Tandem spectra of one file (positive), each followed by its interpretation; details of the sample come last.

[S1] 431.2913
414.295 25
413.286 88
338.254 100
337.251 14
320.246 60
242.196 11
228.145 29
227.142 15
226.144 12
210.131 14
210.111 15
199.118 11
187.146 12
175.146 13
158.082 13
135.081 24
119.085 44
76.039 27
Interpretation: Fragments with one fitting formula: 135.081 C9H11O+, 119.085 C9H11+, 76.039 C2H6NO2+.

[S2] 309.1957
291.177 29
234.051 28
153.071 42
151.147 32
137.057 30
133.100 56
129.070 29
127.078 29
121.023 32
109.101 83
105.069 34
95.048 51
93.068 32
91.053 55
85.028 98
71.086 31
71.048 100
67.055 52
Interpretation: Fragments with one fitting formula: 151.147 C11H19+, 129.070 C10H9+, 109.101 C8H13+, 105.069 C8H9+, 91.053 C7H7+, 85.028 C4H5O2+. Commonly read as 91.053 (benzyl or tropylium), though other structures fit.

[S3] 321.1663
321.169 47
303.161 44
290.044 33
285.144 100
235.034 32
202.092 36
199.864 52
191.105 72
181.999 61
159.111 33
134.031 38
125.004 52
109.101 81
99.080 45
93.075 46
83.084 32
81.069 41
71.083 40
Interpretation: Tentative composition C16H26NaO5+.

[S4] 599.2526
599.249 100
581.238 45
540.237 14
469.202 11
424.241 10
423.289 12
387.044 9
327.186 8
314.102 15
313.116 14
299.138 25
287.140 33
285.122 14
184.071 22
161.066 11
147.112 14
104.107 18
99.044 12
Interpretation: Fragments with one fitting formula: 147.112 C6H15N2O2+, 104.107 C5H14NO+, 99.044 C5H7O2+. Commonly read as 104.107 (choline), though other structures fit.

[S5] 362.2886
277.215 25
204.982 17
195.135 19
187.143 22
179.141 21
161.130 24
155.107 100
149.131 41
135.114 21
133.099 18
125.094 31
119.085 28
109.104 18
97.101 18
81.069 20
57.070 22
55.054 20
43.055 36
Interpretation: Ion formula C19H40NO5+; adduct and structure open.

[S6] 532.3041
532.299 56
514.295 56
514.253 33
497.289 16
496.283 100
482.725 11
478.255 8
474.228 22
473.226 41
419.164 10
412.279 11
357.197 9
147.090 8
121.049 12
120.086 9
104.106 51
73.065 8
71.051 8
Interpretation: Neutral losses: H2O to 514.295, 2 H2O to 496.283. Fragments with one fitting formula: 104.106 C5H14NO+. Commonly read as 104.106 (choline), though other structures fit. Formula candidates: C25H46N3O7S+ (score 0.34, explains 61%).

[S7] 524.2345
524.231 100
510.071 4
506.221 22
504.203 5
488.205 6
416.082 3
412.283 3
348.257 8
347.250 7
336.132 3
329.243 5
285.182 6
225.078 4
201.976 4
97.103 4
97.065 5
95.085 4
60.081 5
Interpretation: Fragments with one fitting formula: 97.065 C6H9O+, 95.085 C7H11+, 60.081 C3H10N+.

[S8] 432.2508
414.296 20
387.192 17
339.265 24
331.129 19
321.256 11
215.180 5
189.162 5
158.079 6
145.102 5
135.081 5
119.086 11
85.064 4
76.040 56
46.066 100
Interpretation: Neutral losses: C2H7N to 387.192. Fragments with one fitting formula: 135.081 C9H11O+, 119.086 C9H11+, 76.040 C2H6NO2+.

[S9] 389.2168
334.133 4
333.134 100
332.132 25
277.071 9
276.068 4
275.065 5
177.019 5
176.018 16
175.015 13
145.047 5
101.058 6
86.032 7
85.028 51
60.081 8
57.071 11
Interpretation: Fragments with one fitting formula: 85.028 C4H5O2+, 60.081 C3H10N+. Commonly read as 85.028 (the acylcarnitine marker), though other structures fit.

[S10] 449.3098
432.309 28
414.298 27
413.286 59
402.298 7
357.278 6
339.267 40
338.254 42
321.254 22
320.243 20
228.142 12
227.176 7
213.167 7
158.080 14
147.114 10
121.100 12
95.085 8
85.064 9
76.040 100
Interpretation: Fragments with one fitting formula: 121.100 C9H13+, 95.085 C7H11+, 76.040 C2H6NO2+.

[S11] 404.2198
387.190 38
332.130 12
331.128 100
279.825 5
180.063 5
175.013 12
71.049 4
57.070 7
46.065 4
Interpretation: Likely metal adduct ion. Estimated probability 0.57.

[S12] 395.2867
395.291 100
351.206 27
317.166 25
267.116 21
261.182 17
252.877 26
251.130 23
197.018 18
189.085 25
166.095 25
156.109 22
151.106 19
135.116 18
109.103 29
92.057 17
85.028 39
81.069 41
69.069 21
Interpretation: Fragments with one fitting formula: 135.116 C10H15+, 85.028 C4H5O2+, 81.069 C6H9+, 69.069 C5H9+.

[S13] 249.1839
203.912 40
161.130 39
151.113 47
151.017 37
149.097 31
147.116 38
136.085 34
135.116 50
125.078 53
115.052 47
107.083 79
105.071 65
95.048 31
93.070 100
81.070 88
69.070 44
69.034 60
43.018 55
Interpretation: Ion formula C16H25O2+; adduct and structure open.

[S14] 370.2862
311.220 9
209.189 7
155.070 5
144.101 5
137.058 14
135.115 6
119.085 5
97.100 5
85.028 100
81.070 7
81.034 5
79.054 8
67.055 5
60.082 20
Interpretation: Fragments with one fitting formula: 155.070 C8H11O3+, 85.028 C4H5O2+, 81.070 C6H9+, 79.054 C6H7+, 67.055 C5H7+. Commonly read as 85.028 (the acylcarnitine marker), though other structures fit.

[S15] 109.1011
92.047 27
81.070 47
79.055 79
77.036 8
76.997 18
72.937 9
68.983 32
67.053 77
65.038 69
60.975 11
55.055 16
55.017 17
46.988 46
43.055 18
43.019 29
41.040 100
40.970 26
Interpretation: Tentative composition C8H13+. The call may need more than this one scan.

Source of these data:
Sample origin: Homo sapiens
Acquired on: 6545 Q-TOF LC/MS
Study: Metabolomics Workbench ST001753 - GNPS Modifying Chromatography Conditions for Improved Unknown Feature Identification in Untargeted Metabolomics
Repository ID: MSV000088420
